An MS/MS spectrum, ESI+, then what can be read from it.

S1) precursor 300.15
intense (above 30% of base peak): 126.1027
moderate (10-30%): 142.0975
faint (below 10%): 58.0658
Low-mass fragments fit 142.0975 C6H12N3O+, 58.0658 C3H8N+. No confident formula. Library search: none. Eluted at 0.9 min.

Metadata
Source: Euphorbiaceae
Acquired on: Q-Exactive Plus
Preparation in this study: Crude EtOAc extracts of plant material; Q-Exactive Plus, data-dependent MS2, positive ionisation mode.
Method: Q-Exactive Plus, ddMS2, positive mode
Setting: New Caledonia
Material: plant crude extract
Extract: ethyl acetate
Title: New Caledonian Euphorbiaceae part1
